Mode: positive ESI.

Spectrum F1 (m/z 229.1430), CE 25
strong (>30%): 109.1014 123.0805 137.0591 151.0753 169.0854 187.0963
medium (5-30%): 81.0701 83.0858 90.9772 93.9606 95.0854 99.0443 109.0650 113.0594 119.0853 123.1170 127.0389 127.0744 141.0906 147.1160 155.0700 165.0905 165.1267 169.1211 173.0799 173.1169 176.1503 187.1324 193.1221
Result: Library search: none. No formula scored well. Mass differences fit C2H2O to 187.1324, C3H6 to 187.0963, C4H8 to 173.0799, C6H10O4 to 83.0858. Fragments with one fitting formula: 155.0700 C8H11O3+, 141.0906 C8H13O2+, 127.0389 C6H7O3+, 123.1170 C9H15+, 123.0805 C8H11O+, 113.0594 C6H9O2+, 109.1014 C8H13+, 109.0650 C7H9O+, 99.0443 C5H7O2+, 95.0854 C7H11+, 83.0858 C6H11+, 81.0701 C6H9+. Eluted at 22.3 min.

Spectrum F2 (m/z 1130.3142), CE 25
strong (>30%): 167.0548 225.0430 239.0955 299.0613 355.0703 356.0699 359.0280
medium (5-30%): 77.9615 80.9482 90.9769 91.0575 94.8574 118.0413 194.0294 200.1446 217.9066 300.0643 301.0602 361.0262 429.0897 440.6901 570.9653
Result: Reads as siloxane background ion. Eluted at 22.1 min.

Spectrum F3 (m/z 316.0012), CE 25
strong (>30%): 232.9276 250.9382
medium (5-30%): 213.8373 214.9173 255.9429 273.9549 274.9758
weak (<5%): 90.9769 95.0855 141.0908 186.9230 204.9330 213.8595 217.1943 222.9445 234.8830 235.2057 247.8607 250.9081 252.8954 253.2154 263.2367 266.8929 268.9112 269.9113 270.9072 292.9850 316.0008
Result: Reads as inorganic or metal-containing ion. Eluted at 22.2 min.

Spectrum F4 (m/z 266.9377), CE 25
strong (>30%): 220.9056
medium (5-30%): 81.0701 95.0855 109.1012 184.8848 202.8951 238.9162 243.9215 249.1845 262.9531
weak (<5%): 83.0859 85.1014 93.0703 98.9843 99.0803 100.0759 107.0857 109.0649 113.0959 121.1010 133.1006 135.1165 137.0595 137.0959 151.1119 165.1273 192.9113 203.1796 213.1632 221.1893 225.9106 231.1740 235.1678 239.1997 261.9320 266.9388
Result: Reads as inorganic or metal-containing ion. A better scan would help confirm this. Eluted at 22.1 min.

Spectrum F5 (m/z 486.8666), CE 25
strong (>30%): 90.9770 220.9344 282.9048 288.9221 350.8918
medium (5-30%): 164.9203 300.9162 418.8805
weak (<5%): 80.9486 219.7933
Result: Reads as inorganic or metal-containing ion. Eluted at 22.2 min.

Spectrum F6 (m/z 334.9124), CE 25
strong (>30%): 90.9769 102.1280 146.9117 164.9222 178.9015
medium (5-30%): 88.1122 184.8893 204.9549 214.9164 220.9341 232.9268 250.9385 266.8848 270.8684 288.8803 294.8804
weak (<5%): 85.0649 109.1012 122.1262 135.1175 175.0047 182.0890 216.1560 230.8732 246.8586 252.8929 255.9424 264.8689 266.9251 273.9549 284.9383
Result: Reads as inorganic or metal-containing ion. Eluted at 22.2 min.

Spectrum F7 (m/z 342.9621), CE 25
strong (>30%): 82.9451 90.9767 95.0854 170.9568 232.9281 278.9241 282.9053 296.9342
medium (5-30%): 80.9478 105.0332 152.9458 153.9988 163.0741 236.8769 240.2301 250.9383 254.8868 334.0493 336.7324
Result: Reads as inorganic or metal-containing ion. Eluted at 22.2 min.

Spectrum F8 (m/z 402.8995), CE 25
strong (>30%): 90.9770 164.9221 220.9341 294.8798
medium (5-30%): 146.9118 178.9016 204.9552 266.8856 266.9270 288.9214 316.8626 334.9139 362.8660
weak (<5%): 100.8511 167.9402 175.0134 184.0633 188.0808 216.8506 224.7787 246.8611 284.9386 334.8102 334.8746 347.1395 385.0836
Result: Reads as inorganic or metal-containing ion. Eluted at 22.2 min.

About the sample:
Species: Homo sapiens
Mass spectrometer: ABI Sciex 6600 TripleTOF
Material: Cultured cells
Strain: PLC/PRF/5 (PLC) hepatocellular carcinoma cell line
Genotype: circLARP2 knockout
Sample: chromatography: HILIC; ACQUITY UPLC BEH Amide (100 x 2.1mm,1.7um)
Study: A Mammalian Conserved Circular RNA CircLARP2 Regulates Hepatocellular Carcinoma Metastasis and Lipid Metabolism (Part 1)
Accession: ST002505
